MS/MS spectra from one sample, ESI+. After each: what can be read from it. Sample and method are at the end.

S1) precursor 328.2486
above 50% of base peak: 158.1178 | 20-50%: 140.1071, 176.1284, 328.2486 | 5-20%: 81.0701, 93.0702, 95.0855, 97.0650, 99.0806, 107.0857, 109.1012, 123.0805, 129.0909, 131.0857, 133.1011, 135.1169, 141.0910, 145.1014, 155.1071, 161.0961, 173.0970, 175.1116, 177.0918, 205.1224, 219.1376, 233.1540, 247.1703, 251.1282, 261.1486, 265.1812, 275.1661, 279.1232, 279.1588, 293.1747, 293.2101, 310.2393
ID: [M+H]+ of C18H33NO4; probably CC(C)CC1NC(=O)CCCCCCCC(C)OC(=O)CC1O or a near isomer. Estimated probability 0.75. tR 8.9 min.
Fragment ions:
- 328.2486: C18H34NO4+ (precursor)
- 247.1703: C16H23O2+ (C2H11NO2 lost)
- 233.1540: C15H21O2+ (C3H13NO2 lost)
- 177.0918: C11H13O2+
- 176.1284: C8H18NO3+
- 175.1116: C12H15O+
- 173.0970: C12H13O+
- 161.0961: C11H13O+
- 158.1178: C8H16NO2+
- 155.1071: C9H15O2+
- 145.1014: C11H13+
- 141.0910: C8H13O2+
- 140.1071: C8H14NO+
- 135.1169: C10H15+
- 133.1011: C10H13+
- 131.0857: C10H11+
- 129.0909: C7H13O2+
- 123.0805: C8H11O+
- 109.1012: C8H13+
- 107.0857: C8H11+
- 99.0806: C6H11O+
- 97.0650: C6H9O+
- 95.0855: C7H11+
- 93.0702: C7H9+
- 81.0701: C6H9+

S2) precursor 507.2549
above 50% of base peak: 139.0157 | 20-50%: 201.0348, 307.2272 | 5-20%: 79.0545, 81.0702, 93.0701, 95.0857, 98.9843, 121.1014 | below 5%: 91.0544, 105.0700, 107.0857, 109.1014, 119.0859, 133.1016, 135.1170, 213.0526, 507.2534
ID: By mass alone: 121.1014 C9H13+, 95.0857 C7H11+, 93.0701 C7H9+, 81.0702 C6H9+, 79.0545 C6H7+. No confident formula. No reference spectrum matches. tR 8.7 min.

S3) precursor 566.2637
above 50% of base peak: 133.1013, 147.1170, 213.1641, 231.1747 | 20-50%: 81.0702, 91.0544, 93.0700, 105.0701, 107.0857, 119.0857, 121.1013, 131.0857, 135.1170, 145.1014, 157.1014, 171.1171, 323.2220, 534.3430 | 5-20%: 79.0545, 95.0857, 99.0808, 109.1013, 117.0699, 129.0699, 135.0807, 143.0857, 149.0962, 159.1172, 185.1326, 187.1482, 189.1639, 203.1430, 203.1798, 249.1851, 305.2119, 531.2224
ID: Tentatively the lipid SQMG 16:4 (C25H40O11S, [M+NH4]+). Estimated probability 0.56. tR 8.8 min.
Fragment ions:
- 323.2220: C19H31O4+
- 305.2119: C19H29O3+
- 249.1851: C16H25O2+
- 231.1747: C16H23O+
- 213.1641: C16H21+
- 203.1798: C15H23+
- 203.1430: C14H19O+
- 189.1639: C14H21+
- 187.1482: C14H19+
- 185.1326: C14H17+
- 171.1171: C13H15+
- 159.1172: C12H15+
- 157.1014: C12H13+
- 149.0962: C10H13O+
- 147.1170: C11H15+
- 145.1014: C11H13+
- 143.0857: C11H11+
- 135.1170: C10H15+
- 135.0807: C9H11O+
- 133.1013: C10H13+
- 131.0857: C10H11+
- 129.0699: C10H9+
- 121.1013: C9H13+
- 119.0857: C9H11+
- 117.0699: C9H9+
- 109.1013: C8H13+
- 107.0857: C8H11+
- 105.0701: C8H9+
- 99.0808: C6H11O+
- 95.0857: C7H11+
- 93.0700: C7H9+
- 91.0544: C7H7+
- 81.0702: C6H9+
- 79.0545: C6H7+

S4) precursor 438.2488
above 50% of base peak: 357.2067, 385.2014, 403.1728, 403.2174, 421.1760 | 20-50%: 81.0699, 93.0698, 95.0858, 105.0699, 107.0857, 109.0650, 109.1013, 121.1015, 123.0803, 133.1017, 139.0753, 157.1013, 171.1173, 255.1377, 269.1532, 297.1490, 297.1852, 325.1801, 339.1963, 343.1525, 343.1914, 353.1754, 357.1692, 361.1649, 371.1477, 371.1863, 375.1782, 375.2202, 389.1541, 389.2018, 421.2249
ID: Likely formula C23H32O7 ([M+NH4]+, ion C23H36NO7+). Estimated probability 0.94. tR 8.3 min.
Fragment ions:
- 385.2014: C23H29O5+ (2 H2O + NH3 lost)
- 371.1863: C22H27O5+ (CH9NO2 lost)
- 361.1649: C20H25O6+ (C3H11NO lost)
- 357.2067: C22H29O4+ (CH7NO3 lost)
- 357.1692: C21H25O5+ (C2H11NO2 lost)
- 353.1754: C22H25O4+ (CH11NO3 lost)
- 343.1914: C21H27O4+ (C2H9NO3 lost)
- 339.1963: C22H27O3+ (CH9NO4 lost)
- 325.1801: C21H25O3+
- 297.1852: C20H25O2+
- 171.1173: C13H15+
- 157.1013: C12H13+
- 139.0753: C8H11O2+
- 133.1017: C10H13+
- 123.0803: C8H11O+
- 121.1015: C9H13+
- 109.1013: C8H13+
- 109.0650: C7H9O+
- 107.0857: C8H11+
- 105.0699: C8H9+
- 95.0858: C7H11+
- 93.0698: C7H9+
- 81.0699: C6H9+

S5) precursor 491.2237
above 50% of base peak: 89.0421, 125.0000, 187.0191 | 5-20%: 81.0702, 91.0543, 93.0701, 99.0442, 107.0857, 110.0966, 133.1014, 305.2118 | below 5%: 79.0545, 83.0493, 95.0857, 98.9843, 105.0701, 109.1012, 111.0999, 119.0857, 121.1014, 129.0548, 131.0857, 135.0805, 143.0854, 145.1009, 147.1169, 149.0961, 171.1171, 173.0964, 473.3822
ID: By mass alone: 133.1014 C10H13+, 110.0966 C7H12N+, 107.0857 C8H11+, 99.0442 C5H7O2+, 93.0701 C7H9+, 91.0543 C7H7+, 81.0702 C6H9+. No confident formula. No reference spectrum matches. tR 8.3 min.

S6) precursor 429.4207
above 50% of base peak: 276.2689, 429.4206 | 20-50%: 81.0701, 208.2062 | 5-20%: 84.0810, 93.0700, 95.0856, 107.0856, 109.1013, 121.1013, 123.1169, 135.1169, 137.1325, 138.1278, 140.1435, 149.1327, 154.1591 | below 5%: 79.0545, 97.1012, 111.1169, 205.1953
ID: [M+H]+ of C29H52N2; a weak lead is CC(C)=CCNCCCCN(CC=C(C)C)CC1C(C)=CCC2C(C)(C)CCCC12C or something close to it. Estimated probability 0.51. tR 8.4 min.
Fragment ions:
- 429.4206: C29H53N2+ (precursor)
- 276.2689: C19H34N+
- 208.2062: C14H26N+
- 205.1953: C15H25+
- 154.1591: C10H20N+
- 149.1327: C11H17+
- 140.1435: C9H18N+
- 138.1278: C9H16N+
- 137.1325: C10H17+
- 135.1169: C10H15+
- 123.1169: C9H15+
- 121.1013: C9H13+
- 109.1013: C8H13+
- 107.0856: C8H11+
- 95.0856: C7H11+
- 93.0700: C7H9+
- 84.0810: C5H10N+
- 81.0701: C6H9+
- 79.0545: C6H7+
Possible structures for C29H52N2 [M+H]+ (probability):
- CC(C)=CCNCCCCN(CC=C(C)C)CC1C(C)=CCC2C(C)(C)CCCC12C 0.19
- CC(C)=CCCC(C)=CCCC(C)=CCNCCCCNCC=C(C)CCC=C(C)C (in silico) 0.10
- none of these 0.71

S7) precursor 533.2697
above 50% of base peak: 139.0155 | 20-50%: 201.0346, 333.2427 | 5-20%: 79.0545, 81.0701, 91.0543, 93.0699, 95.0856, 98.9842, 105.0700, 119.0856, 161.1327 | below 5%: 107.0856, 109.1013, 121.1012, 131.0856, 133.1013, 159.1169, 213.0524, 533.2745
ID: By mass alone: 161.1327 C12H17+, 119.0856 C9H11+, 105.0700 C8H9+, 95.0856 C7H11+, 93.0699 C7H9+, 91.0543 C7H7+, 81.0701 C6H9+, 79.0545 C6H7+. Tentative formulas, best first: C26H46O7PS+ 0.10. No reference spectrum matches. tR 9.2 min.

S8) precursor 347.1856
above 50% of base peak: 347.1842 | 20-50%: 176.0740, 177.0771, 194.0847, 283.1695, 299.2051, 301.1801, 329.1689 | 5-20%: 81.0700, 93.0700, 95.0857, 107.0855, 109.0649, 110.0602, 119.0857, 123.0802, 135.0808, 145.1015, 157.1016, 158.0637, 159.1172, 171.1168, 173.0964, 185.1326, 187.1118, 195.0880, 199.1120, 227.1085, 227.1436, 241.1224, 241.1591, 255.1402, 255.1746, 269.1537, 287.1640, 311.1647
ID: Best ion formula, uncertain: C20H27O5+. Estimated probability 0.88. tR 8.0 min.
Fragment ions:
- 347.1842: C20H27O5+ (precursor)
- 311.1647: C20H23O3+ (2 H2O lost)
- 301.1801: C19H25O3+ (CH2O2 lost)
- 287.1640: C18H23O3+ (C2H4O2 lost)
- 283.1695: C19H23O2+ (CH2O2 + H2O lost)
- 269.1537: C18H21O2+ (C2H6O3 lost)
- 255.1746: C18H23O+ (C2H4O4 lost)
- 241.1591: C17H21O+
- 241.1224: C16H17O2+
- 227.1436: C16H19O+
- 199.1120: C14H15O+
- 187.1118: C13H15O+
- 185.1326: C14H17+
- 173.0964: C12H13O+
- 171.1168: C13H15+
- 159.1172: C12H15+
- 157.1016: C12H13+
- 145.1015: C11H13+
- 135.0808: C9H11O+
- 123.0802: C8H11O+
- 119.0857: C9H11+
- 109.0649: C7H9O+
- 107.0855: C8H11+
- 95.0857: C7H11+
- 93.0700: C7H9+
- 81.0700: C6H9+

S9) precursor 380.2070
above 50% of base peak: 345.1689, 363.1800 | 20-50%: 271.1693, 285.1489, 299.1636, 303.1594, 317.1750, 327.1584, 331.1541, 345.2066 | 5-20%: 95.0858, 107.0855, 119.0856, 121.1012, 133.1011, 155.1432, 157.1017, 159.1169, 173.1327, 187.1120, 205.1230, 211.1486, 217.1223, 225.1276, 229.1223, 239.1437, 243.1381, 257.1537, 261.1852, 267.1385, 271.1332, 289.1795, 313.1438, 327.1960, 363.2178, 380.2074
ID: Likely formula C20H26O6 ([M+NH4]+, ion C20H30NO6+). Estimated probability 0.94. tR 8.2 min.
Fragment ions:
- 380.2074: C20H30NO6+ (precursor)
- 363.1800: C20H27O6+ (NH3 lost)
- 331.1541: C19H23O5+ (CH7NO lost)
- 317.1750: C19H25O4+ (CH5NO2 lost)
- 313.1438: C19H21O4+ (CH9NO2 lost)
- 303.1594: C18H23O4+ (C2H7NO2 lost)
- 299.1636: C19H23O3+ (CH7NO3 lost)
- 289.1795: C18H25O3+ (C2H5NO3 lost)
- 285.1489: C18H21O3+ (C2H9NO3 lost)
- 271.1693: C18H23O2+
- 271.1332: C17H19O3+
- 267.1385: C18H19O2+
- 261.1852: C17H25O2+
- 257.1537: C17H21O2+
- 243.1381: C16H19O2+
- 239.1437: C17H19O+
- 229.1223: C15H17O2+
- 217.1223: C14H17O2+
- 211.1486: C16H19+
- 205.1230: C13H17O2+
- 187.1120: C13H15O+
- 173.1327: C13H17+
- 159.1169: C12H15+
- 157.1017: C12H13+
- 155.1432: C10H19O+
- 133.1011: C10H13+
- 121.1012: C9H13+
- 119.0856: C9H11+
- 107.0855: C8H11+
- 95.0858: C7H11+

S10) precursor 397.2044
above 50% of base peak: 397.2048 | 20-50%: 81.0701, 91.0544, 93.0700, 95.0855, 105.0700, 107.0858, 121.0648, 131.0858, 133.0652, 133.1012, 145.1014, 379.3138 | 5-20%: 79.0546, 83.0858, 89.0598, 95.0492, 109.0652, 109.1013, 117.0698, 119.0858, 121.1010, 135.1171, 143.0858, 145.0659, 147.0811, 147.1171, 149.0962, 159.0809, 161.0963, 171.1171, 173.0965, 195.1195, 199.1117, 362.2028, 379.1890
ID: By mass alone: 171.1171 C13H15+, 149.0962 C10H13O+, 147.1171 C11H15+, 145.1014 C11H13+, 143.0858 C11H11+, 135.1171 C10H15+, 133.1012 C10H13+, 131.0858 C10H11+, 121.1010 C9H13+, 121.0648 C8H9O+, 119.0858 C9H11+, 117.0698 C9H9+, 109.1013 C8H13+, 109.0652 C7H9O+, 107.0858 C8H11+, 105.0700 C8H9+, 95.0855 C7H11+, 95.0492 C6H7O+, 93.0700 C7H9+, 91.0544 C7H7+, 89.0598 C4H9O2+, 83.0858 C6H11+, 81.0701 C6H9+, 79.0546 C6H7+. Tentative formulas, best first: C24H30ClN2O+ 0.42; C21H33O5S+ 0.22. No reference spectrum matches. tR 8.8 min.

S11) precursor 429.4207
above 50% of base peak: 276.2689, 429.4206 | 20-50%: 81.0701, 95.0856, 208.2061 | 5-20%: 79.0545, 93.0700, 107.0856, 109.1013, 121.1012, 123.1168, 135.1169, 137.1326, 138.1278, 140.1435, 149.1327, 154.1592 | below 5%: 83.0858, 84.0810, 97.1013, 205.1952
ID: [M+H]+ of C29H52N2; a weak lead is CC(C)=CCNCCCCN(CC=C(C)C)CC1C(C)=CCC2C(C)(C)CCCC12C or something close to it. Estimated probability 0.51. tR 8.5 min.
Fragment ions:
- 429.4206: C29H53N2+ (precursor)
- 276.2689: C19H34N+
- 208.2061: C14H26N+
- 154.1592: C10H20N+
- 149.1327: C11H17+
- 140.1435: C9H18N+
- 138.1278: C9H16N+
- 137.1326: C10H17+
- 135.1169: C10H15+
- 123.1168: C9H15+
- 121.1012: C9H13+
- 109.1013: C8H13+
- 107.0856: C8H11+
- 95.0856: C7H11+
- 93.0700: C7H9+
- 84.0810: C5H10N+
- 81.0701: C6H9+
- 79.0545: C6H7+
Possible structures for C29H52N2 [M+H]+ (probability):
- CC(C)=CCNCCCCN(CC=C(C)C)CC1C(C)=CCC2C(C)(C)CCCC12C 0.19
- CC(C)=CCCC(C)=CCCC(C)=CCNCCCCNCC=C(C)CCC=C(C)C (in silico) 0.10
- none of these 0.71

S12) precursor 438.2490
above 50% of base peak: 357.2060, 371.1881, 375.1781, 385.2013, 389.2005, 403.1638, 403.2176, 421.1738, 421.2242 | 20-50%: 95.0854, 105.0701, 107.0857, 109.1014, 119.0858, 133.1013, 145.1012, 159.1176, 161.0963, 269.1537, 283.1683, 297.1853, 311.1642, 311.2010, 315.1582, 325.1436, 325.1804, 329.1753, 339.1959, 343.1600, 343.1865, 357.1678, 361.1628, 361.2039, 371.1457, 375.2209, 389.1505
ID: Likely formula C23H32O7 ([M+NH4]+, ion C23H36NO7+). Estimated probability 0.94. tR 8.2 min.
Fragment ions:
- 385.2013: C23H29O5+ (2 H2O + NH3 lost)
- 357.2060: C22H29O4+ (CH7NO3 lost)
- 339.1959: C22H27O3+ (CH9NO4 lost)
- 329.1753: C20H25O4+
- 325.1804: C21H25O3+
- 325.1436: C20H21O4+
- 311.2010: C21H27O2+
- 311.1642: C20H23O3+
- 297.1853: C20H25O2+
- 161.0963: C11H13O+
- 159.1176: C12H15+
- 145.1012: C11H13+
- 133.1013: C10H13+
- 119.0858: C9H11+
- 109.1014: C8H13+
- 107.0857: C8H11+
- 105.0701: C8H9+
- 95.0854: C7H11+

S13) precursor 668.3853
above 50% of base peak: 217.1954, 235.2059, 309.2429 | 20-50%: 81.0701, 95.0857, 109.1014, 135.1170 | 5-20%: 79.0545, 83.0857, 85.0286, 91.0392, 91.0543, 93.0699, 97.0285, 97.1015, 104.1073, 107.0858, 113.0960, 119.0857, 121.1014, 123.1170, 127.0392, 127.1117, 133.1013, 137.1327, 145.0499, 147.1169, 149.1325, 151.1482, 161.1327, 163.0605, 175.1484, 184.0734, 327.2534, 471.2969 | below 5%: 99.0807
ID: Best ion formula, uncertain: C31H58NO14+. tR 9.1 min.
Fragment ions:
- 471.2969: C25H43O8+
- 327.2534: C19H35O4+
- 309.2429: C19H33O3+
- 235.2059: C16H27O+
- 217.1954: C16H25+
- 184.0734: C9H12O4+•
- 175.1484: C13H19+
- 163.0605: C6H11O5+
- 161.1327: C12H17+
- 151.1482: C11H19+
- 149.1325: C11H17+
- 147.1169: C11H15+
- 145.0499: C6H9O4+
- 137.1327: C10H17+
- 135.1170: C10H15+
- 133.1013: C10H13+
- 127.1117: C8H15O+
- 127.0392: C6H7O3+
- 123.1170: C9H15+
- 121.1014: C9H13+
- 119.0857: C9H11+
- 113.0960: C7H13O+
- 109.1014: C8H13+
- 107.0858: C8H11+
- 99.0807: C6H11O+
- 97.1015: C7H13+
- 97.0285: C5H5O2+
- 95.0857: C7H11+
- 93.0699: C7H9+
- 91.0543: C7H7+
- 91.0392: C3H7O3+
- 85.0286: C4H5O2+
- 83.0857: C6H11+
- 81.0701: C6H9+
- 79.0545: C6H7+

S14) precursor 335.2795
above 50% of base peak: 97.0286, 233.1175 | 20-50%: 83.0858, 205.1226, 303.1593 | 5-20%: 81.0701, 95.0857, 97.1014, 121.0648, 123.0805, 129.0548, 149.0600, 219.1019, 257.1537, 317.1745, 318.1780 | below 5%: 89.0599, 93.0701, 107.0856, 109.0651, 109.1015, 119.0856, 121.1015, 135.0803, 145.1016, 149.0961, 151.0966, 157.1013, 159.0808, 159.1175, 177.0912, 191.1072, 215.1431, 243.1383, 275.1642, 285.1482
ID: Best ion formula, uncertain: C18H39O5+. tR 8.6 min.

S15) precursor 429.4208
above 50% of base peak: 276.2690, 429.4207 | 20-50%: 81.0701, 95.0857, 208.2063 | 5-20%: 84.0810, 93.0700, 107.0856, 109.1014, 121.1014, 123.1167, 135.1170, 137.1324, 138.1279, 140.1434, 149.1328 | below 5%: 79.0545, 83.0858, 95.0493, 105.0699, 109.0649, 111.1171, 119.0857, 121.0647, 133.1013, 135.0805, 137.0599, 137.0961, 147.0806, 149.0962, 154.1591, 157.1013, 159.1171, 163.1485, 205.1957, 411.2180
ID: [M+H]+ of C29H52N2; a weak lead is CC(C)=CCNCCCCN(CC=C(C)C)CC1C(C)=CCC2C(C)(C)CCCC12C or something close to it. Estimated probability 0.51. tR 8.6 min.
Fragment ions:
- 429.4207: C29H53N2+ (precursor)
- 276.2690: C19H34N+
- 208.2063: C14H26N+
- 205.1957: C15H25+
- 154.1591: C10H20N+
- 149.1328: C11H17+
- 140.1434: C9H18N+
- 138.1279: C9H16N+
- 137.1324: C10H17+
- 135.1170: C10H15+
- 123.1167: C9H15+
- 121.1014: C9H13+
- 109.1014: C8H13+
- 107.0856: C8H11+
- 95.0857: C7H11+
- 93.0700: C7H9+
- 84.0810: C5H10N+
- 81.0701: C6H9+
- 79.0545: C6H7+
Possible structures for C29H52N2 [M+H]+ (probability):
- CC(C)=CCNCCCCN(CC=C(C)C)CC1C(C)=CCC2C(C)(C)CCCC12C 0.19
- CC(C)=CCCC(C)=CCCC(C)=CCNCCCCNCC=C(C)CCC=C(C)C (in silico) 0.10
- none of these 0.71

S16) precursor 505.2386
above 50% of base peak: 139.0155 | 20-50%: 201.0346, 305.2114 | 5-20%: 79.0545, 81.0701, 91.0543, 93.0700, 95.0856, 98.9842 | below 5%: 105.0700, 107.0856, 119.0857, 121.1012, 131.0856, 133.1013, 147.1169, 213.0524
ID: By mass alone: 95.0856 C7H11+, 93.0700 C7H9+, 91.0543 C7H7+, 81.0701 C6H9+, 79.0545 C6H7+. No confident formula. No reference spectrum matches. tR 8.4 min.

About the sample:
Source given for the study: Ocean Environmental Samples
MS platform: Q Exactive
Method: Q Exactive
Dataset: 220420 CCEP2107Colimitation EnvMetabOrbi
Keywords: Ocean
